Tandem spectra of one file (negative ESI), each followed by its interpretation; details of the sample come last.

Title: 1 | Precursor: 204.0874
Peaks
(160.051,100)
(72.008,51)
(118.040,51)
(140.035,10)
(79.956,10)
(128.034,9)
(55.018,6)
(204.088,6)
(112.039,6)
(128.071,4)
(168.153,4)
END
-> Composition C8H14NO5-; not identified further. Some main peaks are unassigned, so the spectrum may be mixed. The spectrum may be mixed. Eluted at 72 s. Energy setting: 57.

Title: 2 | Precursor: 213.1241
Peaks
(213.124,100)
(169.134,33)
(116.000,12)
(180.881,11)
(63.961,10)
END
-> Tentatively Dethiobiotin, CC1NC(=O)NC1CCCCCC(=O)O (C10H18N2O3, [M-H]-). Eluted at 72 s. Energy setting: 57.

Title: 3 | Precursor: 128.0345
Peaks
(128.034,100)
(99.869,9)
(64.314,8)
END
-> Best ion formula, uncertain: C5H6NO3-. A better scan would help confirm this. Eluted at 72 s. Energy setting: 57.

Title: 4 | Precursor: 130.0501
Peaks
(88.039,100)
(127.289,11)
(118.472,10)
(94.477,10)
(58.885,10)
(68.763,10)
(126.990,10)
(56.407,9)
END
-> Composition C5H8NO3-; not identified further. A better scan would help confirm this. The spectrum may be mixed. Eluted at 72 s. Energy setting: 57.
Ranked candidates for C5H9NO3 [M-H]-: N-acetylalanine, CC(=O)NC(C)C(=O)O (20%); N-Acetyl-beta-alanine, CC(=O)NCCC(=O)O (7%); other (73%)
Peak assignments: m/z 88.039 C3H6NO2- loss of C2H2O

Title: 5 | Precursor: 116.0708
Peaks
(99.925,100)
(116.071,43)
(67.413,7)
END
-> Composition C5H10NO2-; not identified further. A better scan would help confirm this. The spectrum may be mixed. Eluted at 73 s. Energy setting: 57.

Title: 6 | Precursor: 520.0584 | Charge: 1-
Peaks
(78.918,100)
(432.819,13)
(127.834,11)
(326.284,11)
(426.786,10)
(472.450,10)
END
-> Likely inorganic or metal-containing ion. Eluted at 73 s. Energy setting: 57.

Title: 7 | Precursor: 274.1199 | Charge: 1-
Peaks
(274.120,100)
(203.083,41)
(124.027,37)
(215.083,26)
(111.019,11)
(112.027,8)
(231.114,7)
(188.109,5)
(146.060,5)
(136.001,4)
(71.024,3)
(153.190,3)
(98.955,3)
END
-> [M-H]- of C14H17N3O3; probably Cyclo(S-Phe-S-Gln), NC(=O)CCC1NC(=O)C(Cc2ccccc2)NC1=O or a near isomer. Class: Carboxylic acids and derivatives. Eluted at 74 s. Energy setting: 57.
Ranked candidates for C14H17N3O3 [M-H]-: Cyclo(S-Phe-S-Gln), NC(=O)CCC1NC(=O)C(Cc2ccccc2)NC1=O (71%); other (29%)
Peak assignments: m/z 71.024 C2H3N2O-; m/z 111.019 C4H3N2O2-; m/z 146.060 C9H8NO-; m/z 203.083 C11H11N2O2- loss of C3H5NO; m/z 215.083 C12H11N2O2- loss of C2H5NO; m/z 274.120 C14H16N3O3- precursor

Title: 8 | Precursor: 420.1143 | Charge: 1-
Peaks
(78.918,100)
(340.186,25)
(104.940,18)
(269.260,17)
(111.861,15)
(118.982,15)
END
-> Best ion formula, uncertain: C17H23BrN7O-. A better scan would help confirm this. Eluted at 74 s. Energy setting: 57.
Peak assignments: m/z 78.918 Br-; m/z 340.186 C17H22N7O- loss of HBr

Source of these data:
Mass spectrometer: Thermo Q Exactive HF hybrid Orbitrap
Run type: medium control
Dose: 20 µM
Treatment: Dofetilide
Medium: Brain Heart Infusion
Material: bacterial growth medium
This injection: chromatography: HILIC; ACQUITY UPLC BEH Amide (150 x 2.1mm,1.7um)
Data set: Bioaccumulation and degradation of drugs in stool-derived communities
